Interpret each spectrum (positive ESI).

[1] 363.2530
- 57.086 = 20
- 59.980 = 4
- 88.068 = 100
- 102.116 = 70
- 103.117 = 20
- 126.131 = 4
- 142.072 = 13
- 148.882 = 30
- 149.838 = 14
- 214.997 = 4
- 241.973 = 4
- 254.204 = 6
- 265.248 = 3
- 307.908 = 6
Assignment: Tentative composition C22H35O4+. Some main peaks are unassigned, so the spectrum may be mixed. Eluted at 49.4 min.

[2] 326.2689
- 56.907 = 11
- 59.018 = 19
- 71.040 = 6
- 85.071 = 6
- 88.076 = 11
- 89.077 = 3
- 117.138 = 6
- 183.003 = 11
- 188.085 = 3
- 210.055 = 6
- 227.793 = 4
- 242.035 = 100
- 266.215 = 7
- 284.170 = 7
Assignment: Tentative composition C19H36NO3+. Some main peaks are unassigned, so the spectrum may be mixed. Eluted at 49.4 min.

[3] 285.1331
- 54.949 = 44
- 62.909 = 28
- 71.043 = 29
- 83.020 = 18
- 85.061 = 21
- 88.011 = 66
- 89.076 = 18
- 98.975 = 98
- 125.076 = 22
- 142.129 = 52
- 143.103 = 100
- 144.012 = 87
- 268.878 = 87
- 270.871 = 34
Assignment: Unknown. Eluted at 49.4 min.

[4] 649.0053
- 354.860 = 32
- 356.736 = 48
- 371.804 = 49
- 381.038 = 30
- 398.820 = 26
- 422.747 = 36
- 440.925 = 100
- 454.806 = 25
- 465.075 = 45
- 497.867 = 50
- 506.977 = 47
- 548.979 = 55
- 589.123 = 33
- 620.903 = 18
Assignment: Likely inorganic or metal-containing ion. (p = 0.65). Eluted at 49.4 min.

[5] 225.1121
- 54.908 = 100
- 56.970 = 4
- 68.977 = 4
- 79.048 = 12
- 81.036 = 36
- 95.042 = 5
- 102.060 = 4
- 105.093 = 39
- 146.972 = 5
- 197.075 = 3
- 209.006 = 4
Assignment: Ion formula C12H17O4+; adduct and structure open. This scan alone may not settle the call. Some main peaks are unassigned, so the spectrum may be mixed. Eluted at 49.4 min.

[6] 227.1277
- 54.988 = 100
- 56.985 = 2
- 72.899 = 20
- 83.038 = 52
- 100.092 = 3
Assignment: Ion formula C12H19O4+; adduct and structure open. This scan alone may not settle the call. Some main peaks are unassigned, so the spectrum may be mixed. Eluted at 49.4 min.

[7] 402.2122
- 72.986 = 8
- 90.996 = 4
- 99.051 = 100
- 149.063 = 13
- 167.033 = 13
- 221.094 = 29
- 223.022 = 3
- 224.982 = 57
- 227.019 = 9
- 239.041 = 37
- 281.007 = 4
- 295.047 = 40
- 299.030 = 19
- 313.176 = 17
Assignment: Likely siloxane background ion. This scan alone may not settle the call. (p = 0.93). Eluted at 49.4 min.

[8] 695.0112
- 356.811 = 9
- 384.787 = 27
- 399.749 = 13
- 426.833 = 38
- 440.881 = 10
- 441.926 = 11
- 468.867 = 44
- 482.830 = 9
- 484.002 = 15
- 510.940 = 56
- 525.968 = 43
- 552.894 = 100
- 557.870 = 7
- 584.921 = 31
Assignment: Likely inorganic or metal-containing ion. (p = 0.65). Eluted at 49.4 min.

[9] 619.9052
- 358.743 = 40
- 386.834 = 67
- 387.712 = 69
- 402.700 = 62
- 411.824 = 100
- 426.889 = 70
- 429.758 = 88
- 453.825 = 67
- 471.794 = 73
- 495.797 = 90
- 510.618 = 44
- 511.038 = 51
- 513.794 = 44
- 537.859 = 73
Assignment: Likely inorganic or metal-containing ion. (p = 0.65). Eluted at 49.4 min.

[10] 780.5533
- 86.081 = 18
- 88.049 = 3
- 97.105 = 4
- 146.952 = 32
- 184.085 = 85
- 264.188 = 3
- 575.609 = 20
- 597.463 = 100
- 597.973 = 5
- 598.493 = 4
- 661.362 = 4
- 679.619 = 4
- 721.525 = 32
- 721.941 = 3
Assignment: Tentative composition C44H79NO8P+. (p = 0.62). Eluted at 49.4 min.

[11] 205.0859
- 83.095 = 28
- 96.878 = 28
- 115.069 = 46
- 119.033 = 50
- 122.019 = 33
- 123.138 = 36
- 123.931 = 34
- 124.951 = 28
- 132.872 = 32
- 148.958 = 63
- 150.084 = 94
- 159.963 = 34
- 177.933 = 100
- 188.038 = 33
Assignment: Unknown. Eluted at 49.4 min.

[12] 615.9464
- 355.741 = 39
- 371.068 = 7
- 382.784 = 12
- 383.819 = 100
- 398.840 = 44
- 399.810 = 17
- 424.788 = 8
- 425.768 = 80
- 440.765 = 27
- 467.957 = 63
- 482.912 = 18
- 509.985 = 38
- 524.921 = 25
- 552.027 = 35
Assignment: Likely inorganic or metal-containing ion. (p = 0.65). Eluted at 49.4 min.

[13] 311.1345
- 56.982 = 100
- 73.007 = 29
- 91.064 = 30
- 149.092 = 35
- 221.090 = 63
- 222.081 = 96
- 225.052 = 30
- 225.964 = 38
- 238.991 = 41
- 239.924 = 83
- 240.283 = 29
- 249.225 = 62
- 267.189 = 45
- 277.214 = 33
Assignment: Likely siloxane background ion. This scan alone may not settle the call. (p = 0.93). Eluted at 49.4 min.

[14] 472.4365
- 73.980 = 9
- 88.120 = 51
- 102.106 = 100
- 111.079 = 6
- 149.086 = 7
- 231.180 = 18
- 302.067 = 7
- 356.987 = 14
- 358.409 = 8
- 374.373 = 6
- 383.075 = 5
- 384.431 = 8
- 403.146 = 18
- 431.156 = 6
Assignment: Tentative composition C28H58NO4+. This scan alone may not settle the call. Some main peaks are unassigned, so the spectrum may be mixed. Eluted at 49.4 min.

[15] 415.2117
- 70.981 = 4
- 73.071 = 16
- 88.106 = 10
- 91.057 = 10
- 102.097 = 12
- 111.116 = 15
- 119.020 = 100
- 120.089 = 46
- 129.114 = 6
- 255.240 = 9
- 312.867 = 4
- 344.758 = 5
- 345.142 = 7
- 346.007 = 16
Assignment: Tentative composition C24H31O6+. This scan alone may not settle the call. Some main peaks are unassigned, so the spectrum may be mixed. Eluted at 49.4 min.

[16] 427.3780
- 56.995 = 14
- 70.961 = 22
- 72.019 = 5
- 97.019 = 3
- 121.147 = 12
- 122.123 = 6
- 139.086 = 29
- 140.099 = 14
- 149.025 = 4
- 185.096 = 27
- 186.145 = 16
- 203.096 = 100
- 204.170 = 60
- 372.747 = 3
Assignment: Ion formula C26H51O4+; adduct and structure open. This scan alone may not settle the call. Some main peaks are unassigned, so the spectrum may be mixed. Eluted at 49.4 min.

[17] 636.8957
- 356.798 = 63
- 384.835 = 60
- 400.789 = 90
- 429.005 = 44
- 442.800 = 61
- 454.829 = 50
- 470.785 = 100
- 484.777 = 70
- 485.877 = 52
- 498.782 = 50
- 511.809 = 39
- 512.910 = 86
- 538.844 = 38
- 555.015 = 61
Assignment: Likely inorganic or metal-containing ion. (p = 0.65). Eluted at 49.4 min.

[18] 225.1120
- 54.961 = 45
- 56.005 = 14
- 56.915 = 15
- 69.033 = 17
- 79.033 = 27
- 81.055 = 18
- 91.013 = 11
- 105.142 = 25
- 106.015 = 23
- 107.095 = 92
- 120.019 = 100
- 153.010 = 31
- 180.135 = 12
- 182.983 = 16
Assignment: Ion formula C12H17O4+; adduct and structure open. This scan alone may not settle the call. Some main peaks are unassigned, so the spectrum may be mixed. Eluted at 49.4 min.

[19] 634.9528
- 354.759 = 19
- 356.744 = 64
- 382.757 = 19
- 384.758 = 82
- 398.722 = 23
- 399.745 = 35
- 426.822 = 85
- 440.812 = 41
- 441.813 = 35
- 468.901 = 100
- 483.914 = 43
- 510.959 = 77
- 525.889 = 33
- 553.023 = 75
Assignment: Likely inorganic or metal-containing ion. (p = 0.65). Eluted at 49.4 min.

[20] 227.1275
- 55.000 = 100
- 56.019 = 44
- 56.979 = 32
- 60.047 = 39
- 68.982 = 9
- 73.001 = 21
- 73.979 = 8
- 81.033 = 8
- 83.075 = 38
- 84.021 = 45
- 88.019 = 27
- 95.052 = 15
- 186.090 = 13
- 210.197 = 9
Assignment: Ion formula C12H19O4+; adduct and structure open. This scan alone may not settle the call. Some main peaks are unassigned, so the spectrum may be mixed. Eluted at 49.4 min.

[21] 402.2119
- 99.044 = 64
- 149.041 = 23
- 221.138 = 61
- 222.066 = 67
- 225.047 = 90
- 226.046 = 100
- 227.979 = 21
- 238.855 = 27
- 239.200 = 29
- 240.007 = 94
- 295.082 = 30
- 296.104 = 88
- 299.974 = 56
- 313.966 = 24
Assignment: Tentative composition C19H32NO8+. Some main peaks are unassigned, so the spectrum may be mixed. Eluted at 49.4 min.

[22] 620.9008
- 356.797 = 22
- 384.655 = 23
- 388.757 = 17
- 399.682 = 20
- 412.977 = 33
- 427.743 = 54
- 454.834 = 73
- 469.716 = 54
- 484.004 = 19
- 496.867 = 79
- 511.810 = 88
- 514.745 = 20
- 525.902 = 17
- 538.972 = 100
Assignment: Likely inorganic or metal-containing ion. (p = 0.65). Eluted at 49.4 min.

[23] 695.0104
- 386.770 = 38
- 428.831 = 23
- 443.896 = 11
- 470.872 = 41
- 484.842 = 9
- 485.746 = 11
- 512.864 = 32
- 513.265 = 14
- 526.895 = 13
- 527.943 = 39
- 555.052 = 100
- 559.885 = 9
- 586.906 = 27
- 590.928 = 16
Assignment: Likely inorganic or metal-containing ion. (p = 0.65). Eluted at 49.4 min.

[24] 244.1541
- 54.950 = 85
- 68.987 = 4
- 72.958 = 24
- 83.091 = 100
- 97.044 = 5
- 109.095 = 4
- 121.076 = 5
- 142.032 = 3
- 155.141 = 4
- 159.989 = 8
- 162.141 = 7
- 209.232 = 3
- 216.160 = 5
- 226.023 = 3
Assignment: Ion formula C12H22NO4+; adduct and structure open. This scan alone may not settle the call. Some main peaks are unassigned, so the spectrum may be mixed. Eluted at 49.4 min.

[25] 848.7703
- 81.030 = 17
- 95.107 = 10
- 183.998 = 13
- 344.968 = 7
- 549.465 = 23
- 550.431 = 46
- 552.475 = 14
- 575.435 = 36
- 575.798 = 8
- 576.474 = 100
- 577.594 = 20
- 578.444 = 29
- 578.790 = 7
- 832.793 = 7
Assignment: Tentative composition C53H102NO6+. Eluted at 49.4 min.

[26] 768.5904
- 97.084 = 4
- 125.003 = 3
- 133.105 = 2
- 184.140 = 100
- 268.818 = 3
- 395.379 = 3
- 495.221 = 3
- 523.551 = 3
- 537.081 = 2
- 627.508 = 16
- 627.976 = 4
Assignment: Tentative composition C44H83NO7P+. Some main peaks are unassigned, so the spectrum may be mixed. Eluted at 49.4 min.

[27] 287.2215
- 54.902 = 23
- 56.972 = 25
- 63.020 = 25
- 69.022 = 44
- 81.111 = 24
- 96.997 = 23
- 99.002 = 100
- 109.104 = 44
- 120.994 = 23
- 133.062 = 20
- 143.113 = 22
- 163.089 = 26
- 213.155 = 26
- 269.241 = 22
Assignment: Tentative composition C16H31O4+. This scan alone may not settle the call. Some main peaks are unassigned, so the spectrum may be mixed. Eluted at 49.4 min.

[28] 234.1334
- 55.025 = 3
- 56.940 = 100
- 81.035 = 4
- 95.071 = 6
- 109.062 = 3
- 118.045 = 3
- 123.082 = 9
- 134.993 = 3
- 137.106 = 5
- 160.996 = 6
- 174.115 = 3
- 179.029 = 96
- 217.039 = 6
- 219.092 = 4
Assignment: Tentative composition C10H20NO5+. Some main peaks are unassigned, so the spectrum may be mixed. Eluted at 49.4 min.

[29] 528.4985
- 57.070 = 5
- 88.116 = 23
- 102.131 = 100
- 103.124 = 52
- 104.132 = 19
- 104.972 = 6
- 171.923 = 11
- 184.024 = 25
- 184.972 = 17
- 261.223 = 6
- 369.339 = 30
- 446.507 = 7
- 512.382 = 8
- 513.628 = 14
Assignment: Tentative composition C32H66NO4+. Some main peaks are unassigned, so the spectrum may be mixed. Eluted at 49.4 min.

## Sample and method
Species: Homo sapiens
MS platform: Orbitrap Eclipse
Study design: Lipidomics of NIST SRM 1950 reference plasma was used to test a capillary LC/nanoelectrospray method on an Orbitrap Tribrid instrument. MS/MS acquisition in the Orbitrap analyzer was compared with acquisition in the quadrupole linear ion trap (QLT), each in triplicate.
Method: MS/MS in quadrupole linear ion trap
Material: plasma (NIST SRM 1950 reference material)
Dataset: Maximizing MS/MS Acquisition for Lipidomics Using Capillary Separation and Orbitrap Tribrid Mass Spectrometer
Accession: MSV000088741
